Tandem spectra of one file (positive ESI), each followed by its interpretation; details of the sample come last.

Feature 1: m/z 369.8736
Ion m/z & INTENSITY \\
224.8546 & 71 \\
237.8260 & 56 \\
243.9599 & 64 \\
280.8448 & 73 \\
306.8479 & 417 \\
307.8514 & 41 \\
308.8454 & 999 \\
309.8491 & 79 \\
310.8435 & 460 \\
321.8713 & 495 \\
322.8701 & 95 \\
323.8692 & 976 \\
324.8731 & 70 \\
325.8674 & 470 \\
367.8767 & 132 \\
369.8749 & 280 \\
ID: Reads as inorganic or metal-containing ion. Retention 6.2 min.

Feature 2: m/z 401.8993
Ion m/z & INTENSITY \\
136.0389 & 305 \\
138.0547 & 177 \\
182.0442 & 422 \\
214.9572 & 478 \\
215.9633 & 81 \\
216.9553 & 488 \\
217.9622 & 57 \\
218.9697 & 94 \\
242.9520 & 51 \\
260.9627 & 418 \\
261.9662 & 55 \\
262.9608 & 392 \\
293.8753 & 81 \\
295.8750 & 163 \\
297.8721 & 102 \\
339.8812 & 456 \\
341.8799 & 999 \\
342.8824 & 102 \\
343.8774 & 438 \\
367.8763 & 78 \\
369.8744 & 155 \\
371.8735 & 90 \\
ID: Reads as inorganic or metal-containing ion. Retention 5.5 min.

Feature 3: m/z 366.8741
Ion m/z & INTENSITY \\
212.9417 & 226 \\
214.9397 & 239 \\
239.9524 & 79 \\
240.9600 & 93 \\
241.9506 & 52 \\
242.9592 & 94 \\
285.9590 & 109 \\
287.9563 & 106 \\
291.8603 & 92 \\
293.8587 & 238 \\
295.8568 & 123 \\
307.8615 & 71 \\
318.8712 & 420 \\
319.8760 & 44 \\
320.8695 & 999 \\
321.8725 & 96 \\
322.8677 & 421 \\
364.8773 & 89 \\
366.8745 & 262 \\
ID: Neutral losses: CH2O2 to 320.8695, CH4S to 318.8712. No formula scored well. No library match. Retention 5.8 min.

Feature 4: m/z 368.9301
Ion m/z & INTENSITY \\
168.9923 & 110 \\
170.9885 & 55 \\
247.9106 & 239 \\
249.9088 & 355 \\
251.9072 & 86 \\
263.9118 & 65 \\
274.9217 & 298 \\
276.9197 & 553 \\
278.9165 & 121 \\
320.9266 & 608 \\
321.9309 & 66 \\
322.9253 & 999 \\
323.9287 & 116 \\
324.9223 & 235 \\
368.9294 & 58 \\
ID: Neutral losses: CH2O2 to 322.9253, CH4S to 320.9266. No formula scored well. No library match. Retention 5.2 min.

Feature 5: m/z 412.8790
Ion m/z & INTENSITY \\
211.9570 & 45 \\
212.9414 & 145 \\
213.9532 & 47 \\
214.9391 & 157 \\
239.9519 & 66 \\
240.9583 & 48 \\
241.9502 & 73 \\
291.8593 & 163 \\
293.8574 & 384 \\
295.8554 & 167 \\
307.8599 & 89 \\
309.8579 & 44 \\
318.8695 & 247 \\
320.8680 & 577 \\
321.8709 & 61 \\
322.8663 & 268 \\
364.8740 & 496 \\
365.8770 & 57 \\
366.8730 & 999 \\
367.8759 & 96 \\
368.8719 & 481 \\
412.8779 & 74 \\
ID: Reads as inorganic or metal-containing ion. Retention 5.4 min.

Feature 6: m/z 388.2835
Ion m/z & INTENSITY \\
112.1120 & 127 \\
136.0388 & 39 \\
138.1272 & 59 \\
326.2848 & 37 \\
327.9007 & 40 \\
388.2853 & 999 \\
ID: Best ion formula, uncertain: C24H38NO3+. Retention 6.3 min.
Peak formulas, by exact mass: 112.1120 = C7H14N+; 136.0388 = C7H6NO2+; 138.1272 = C9H16N+; 326.2848 = C23H36N+; 388.2853 = C24H38NO3+ precursor

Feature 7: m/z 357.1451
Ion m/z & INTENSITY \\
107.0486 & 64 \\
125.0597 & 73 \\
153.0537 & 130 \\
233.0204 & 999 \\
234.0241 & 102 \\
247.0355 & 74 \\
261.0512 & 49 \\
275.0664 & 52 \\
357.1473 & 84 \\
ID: Low-mass fragments fit 125.0597 C7H9O2+. Formula candidates: C17H26O6P+ (89% of fragment height). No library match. Retention 7.3 min.

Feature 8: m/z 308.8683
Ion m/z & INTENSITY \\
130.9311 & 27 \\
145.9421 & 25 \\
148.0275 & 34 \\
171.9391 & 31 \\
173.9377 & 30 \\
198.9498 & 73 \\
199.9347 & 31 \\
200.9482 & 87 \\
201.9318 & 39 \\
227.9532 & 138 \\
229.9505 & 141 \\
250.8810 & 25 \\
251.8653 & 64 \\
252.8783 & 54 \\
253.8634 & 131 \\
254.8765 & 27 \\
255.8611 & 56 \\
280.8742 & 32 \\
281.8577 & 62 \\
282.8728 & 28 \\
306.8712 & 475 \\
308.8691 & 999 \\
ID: Reads as inorganic or metal-containing ion. Retention 5.8 min.

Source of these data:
Organism or sample type: Lamellodysidea (sponge)
Extract: dichloromethane-methanol (1:1)
Method: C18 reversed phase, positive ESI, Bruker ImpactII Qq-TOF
Material: frozen sponge tissue
Setting: Solomon Islands
Study: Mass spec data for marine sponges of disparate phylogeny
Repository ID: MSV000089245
